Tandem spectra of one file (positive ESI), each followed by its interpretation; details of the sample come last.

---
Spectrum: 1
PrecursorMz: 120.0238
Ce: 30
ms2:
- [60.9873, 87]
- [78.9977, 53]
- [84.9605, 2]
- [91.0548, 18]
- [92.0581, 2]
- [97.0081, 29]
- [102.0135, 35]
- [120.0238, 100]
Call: Neutral losses: H2O to 102.0135. Retention 1.6 min.

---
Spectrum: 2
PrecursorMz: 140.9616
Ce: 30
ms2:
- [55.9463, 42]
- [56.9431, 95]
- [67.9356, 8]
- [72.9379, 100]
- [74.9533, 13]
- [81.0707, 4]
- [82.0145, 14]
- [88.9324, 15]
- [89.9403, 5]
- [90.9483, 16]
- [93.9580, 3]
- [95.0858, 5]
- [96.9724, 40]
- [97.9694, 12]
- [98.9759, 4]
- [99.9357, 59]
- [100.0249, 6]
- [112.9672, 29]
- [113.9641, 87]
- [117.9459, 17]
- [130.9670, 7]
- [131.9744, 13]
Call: Reads as inorganic or metal-containing ion. Confidence 0.80. Retention 1.6 min.

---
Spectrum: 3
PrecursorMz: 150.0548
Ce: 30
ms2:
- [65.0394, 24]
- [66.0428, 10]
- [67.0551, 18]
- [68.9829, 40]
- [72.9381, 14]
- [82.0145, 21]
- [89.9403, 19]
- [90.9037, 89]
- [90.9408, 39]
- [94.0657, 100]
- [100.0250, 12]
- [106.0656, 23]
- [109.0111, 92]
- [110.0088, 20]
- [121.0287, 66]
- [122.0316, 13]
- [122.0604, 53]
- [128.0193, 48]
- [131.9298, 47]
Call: Ion formula probably C8H8NO2+. The spectrum may be mixed. Retention 1.6 min.

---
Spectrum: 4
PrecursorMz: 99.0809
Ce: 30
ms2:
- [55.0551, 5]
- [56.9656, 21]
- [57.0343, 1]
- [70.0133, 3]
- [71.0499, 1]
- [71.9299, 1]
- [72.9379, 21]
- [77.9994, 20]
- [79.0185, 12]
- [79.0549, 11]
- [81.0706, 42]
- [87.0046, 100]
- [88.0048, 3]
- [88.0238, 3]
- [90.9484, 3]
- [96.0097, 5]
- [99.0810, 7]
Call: Ion formula C6H11O+; adduct and structure open. Some main peaks are unassigned, so the spectrum may be mixed. The spectrum may be mixed. Retention 1.6 min.

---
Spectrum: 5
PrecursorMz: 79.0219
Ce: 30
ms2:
- [56.9656, 10]
- [61.0115, 29, "C2H5S+ (H2O lost)"]
- [62.0193, 7]
- [62.9907, 3]
- [63.9985, 93]
- [67.5106, 1]
- [79.0219, 100, "C2H7OS+ (precursor)"]
Call: Ion formula probably C2H7OS+. Confidence 0.90. Retention 1.6 min.
Ranked candidates for C2H6OS [M+H]+: Dimethyl sulfoxide, C[S+](C)[O-] (0.41); 2-Mercaptoethanol, OCCS (0.04); none of these (0.55)

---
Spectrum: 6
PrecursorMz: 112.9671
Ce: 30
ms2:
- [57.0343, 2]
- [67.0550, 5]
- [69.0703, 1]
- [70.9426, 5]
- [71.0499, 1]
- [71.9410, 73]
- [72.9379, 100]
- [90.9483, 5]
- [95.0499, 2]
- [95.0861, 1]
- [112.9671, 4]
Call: Reads as inorganic or metal-containing ion. Confidence 0.80. Retention 1.6 min.

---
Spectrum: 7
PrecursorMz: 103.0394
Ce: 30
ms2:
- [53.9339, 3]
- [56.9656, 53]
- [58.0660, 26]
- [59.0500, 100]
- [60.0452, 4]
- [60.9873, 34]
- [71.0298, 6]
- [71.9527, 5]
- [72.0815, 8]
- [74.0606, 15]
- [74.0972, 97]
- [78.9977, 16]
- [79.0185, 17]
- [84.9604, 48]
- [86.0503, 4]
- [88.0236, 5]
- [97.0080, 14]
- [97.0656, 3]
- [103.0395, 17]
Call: Ion formula probably C4H7O3+. The call may need more than this one scan. Retention 1.7 min.

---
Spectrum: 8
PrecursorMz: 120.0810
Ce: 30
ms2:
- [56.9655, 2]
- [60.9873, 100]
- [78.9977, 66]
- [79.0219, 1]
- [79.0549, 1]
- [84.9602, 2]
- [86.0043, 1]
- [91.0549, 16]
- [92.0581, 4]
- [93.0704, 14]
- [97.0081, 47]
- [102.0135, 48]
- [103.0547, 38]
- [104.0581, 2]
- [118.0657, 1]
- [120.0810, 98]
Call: Ion formula C8H10N+; adduct and structure open. Possibly formed in the source. The spectrum may be mixed. Retention 1.7 min.

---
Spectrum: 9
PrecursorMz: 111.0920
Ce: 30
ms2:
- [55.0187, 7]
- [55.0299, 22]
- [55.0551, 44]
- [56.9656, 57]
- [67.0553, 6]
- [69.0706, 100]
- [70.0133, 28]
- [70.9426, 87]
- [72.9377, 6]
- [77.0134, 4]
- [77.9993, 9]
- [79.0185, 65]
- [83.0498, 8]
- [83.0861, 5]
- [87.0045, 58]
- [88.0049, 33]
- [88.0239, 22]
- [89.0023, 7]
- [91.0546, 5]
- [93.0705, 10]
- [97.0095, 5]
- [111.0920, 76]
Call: Ion formula probably C6H11N2+. The call may need more than this one scan. Some main peaks are unassigned, so the spectrum may be mixed. The spectrum may be mixed. Retention 1.7 min.

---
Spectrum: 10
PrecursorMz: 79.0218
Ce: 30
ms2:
- [56.9656, 9]
- [61.0115, 29, "C2H5S+ (H2O lost)"]
- [62.0193, 6]
- [62.9908, 3]
- [63.9986, 95]
- [67.5106, 2]
- [79.0219, 100, "C2H7OS+ (precursor)"]
Call: Ion formula probably C2H7OS+. Confidence 0.90. Retention 1.7 min.
Ranked candidates for C2H6OS [M+H]+: Dimethyl sulfoxide, C[S+](C)[O-] (0.41); 2-Mercaptoethanol, OCCS (0.04); none of these (0.55)

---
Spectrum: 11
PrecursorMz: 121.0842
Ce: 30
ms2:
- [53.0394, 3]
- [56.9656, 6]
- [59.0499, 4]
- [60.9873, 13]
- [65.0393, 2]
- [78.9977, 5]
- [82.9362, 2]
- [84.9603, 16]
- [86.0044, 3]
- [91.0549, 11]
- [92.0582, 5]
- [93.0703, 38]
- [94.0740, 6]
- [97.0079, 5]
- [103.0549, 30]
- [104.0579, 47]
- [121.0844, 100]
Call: Ion formula C8H10N+; adduct and structure open. What was isolated is the M+1 isotope of that ion. Retention 1.7 min.

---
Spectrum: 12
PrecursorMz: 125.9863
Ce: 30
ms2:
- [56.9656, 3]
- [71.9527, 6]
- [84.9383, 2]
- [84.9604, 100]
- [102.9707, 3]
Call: Reads as inorganic or metal-containing ion. Confidence 0.80. Retention 1.7 min.

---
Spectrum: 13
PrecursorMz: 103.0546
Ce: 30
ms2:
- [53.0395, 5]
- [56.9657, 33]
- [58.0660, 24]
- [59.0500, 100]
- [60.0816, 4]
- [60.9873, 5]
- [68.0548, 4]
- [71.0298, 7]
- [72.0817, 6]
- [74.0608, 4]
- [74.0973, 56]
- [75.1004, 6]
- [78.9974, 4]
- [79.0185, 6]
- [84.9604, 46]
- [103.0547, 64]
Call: Ion formula probably C8H7+. Another ion of the same compound would help confirm this. The spectrum may be mixed. Retention 1.7 min.

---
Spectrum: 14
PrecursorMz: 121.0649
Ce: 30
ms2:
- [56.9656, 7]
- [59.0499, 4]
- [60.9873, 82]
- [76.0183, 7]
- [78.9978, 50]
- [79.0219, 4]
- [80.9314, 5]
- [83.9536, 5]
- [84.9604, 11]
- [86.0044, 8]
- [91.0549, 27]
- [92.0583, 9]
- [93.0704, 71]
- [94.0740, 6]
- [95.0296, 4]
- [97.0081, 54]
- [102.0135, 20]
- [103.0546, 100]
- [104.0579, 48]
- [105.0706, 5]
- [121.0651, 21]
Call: Ion formula C8H9O+; adduct and structure open. A better scan would help confirm this. The spectrum may be mixed. Retention 1.8 min.

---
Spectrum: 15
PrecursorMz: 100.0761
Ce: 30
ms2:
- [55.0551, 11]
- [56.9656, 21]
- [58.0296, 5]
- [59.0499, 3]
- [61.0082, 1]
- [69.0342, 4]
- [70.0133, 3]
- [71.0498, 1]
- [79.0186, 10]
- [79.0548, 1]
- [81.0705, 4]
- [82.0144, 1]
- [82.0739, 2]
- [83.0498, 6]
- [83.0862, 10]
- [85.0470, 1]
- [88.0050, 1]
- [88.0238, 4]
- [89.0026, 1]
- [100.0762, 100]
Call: Ion formula probably C5H10NO+. The spectrum may be mixed. Retention 1.8 min.

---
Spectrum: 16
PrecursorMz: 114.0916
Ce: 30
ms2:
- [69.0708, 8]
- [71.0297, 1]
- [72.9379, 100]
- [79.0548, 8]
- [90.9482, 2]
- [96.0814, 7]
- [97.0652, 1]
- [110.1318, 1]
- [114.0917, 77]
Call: Ion formula probably C6H12NO+. Some main peaks are unassigned, so the spectrum may be mixed. The spectrum may be mixed. Retention 1.8 min.

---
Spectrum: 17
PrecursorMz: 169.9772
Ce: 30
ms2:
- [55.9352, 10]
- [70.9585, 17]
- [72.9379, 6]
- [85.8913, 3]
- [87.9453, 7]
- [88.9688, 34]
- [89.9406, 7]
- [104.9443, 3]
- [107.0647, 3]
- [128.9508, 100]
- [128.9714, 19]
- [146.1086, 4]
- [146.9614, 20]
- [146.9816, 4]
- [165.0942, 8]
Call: Reads as inorganic or metal-containing ion. Confidence 0.80. Retention 1.8 min.

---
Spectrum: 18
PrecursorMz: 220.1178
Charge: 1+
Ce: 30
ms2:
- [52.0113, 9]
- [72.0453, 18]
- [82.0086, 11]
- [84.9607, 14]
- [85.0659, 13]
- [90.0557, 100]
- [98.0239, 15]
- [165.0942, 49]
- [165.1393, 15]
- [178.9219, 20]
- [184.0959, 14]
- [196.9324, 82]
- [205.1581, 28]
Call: Likely pantothenic acid, CC(C)(CO)C(O)C(=O)NCCC(=O)O (C9H17NO5, [M+H]+). Some main peaks are unassigned, so the spectrum may be mixed. Retention 1.8 min.

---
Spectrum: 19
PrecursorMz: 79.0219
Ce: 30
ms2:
- [56.9656, 10]
- [61.0115, 29, "C2H5S+ (H2O lost)"]
- [62.0193, 7]
- [62.9908, 3]
- [63.9985, 95]
- [67.5107, 1]
- [79.0219, 100, "C2H7OS+ (precursor)"]
Call: Ion formula probably C2H7OS+. Confidence 0.90. Retention 1.9 min.
Ranked candidates for C2H6OS [M+H]+: Dimethyl sulfoxide, C[S+](C)[O-] (0.41); 2-Mercaptoethanol, OCCS (0.04); none of these (0.55)

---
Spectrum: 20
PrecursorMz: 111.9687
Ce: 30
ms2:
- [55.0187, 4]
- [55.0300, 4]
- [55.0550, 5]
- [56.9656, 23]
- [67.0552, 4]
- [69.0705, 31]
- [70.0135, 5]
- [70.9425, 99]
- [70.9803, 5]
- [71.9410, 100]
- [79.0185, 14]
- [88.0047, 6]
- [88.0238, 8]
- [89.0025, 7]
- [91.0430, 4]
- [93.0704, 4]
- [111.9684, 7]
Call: Unknown. Retention 1.9 min.

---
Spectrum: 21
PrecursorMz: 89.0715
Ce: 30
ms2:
- [72.0451, 100, "C3H6NO+ (NH3 lost)"]
- [72.9378, 3]
- [87.0047, 3]
- [89.0716, 7, "C3H9N2O+ (precursor)"]
Call: C3H9N2O+; most likely C3H8N2O as [M+H]+. No structure assigned. Confidence 0.79. The spectrum may be mixed. Retention 1.9 min.
Ranked candidates for C3H8N2O [M+H]+: 1,1-Dimethylurea, CN(C)C(N)=O (0.07); beta-alaninamide, NCCC(N)=O (0.07); none of these (0.86)

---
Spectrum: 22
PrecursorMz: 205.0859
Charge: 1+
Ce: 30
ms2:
- [57.0707, 10, "C4H9+ (piece *CCCC)"]
- [77.9484, 2]
- [118.0655, 9]
- [121.0287, 4, "C7H5O2+ (piece *c1ccccc1C(=O)O)"]
- [134.8434, 2]
- [139.8382, 2]
- [144.0809, 4]
- [146.0604, 23]
- [149.0235, 100, "C8H5O3+ (piece *C(=O)c1ccccc1C(=O)O)"]
- [165.0920, 4]
- [165.1432, 2]
- [188.0708, 10]
Call: Likely Monobutyl phthalate, CCCCOC(=O)c1ccccc1C(=O)O (C12H14O4, [M+H-H2O]+). Likely class: Benzene and substituted derivatives. A better scan would help confirm this. Confidence 0.76. Retention 1.9 min.
Ranked candidates for C12H14O4 [M+H-H2O]+: Monobutyl phthalate, CCCCOC(=O)c1ccccc1C(=O)O (0.76); none of these (0.24)

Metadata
MS platform: Thermo Q Exactive Orbitrap
Run type: pooled QC
Method: positive mode, reversed phase
Sample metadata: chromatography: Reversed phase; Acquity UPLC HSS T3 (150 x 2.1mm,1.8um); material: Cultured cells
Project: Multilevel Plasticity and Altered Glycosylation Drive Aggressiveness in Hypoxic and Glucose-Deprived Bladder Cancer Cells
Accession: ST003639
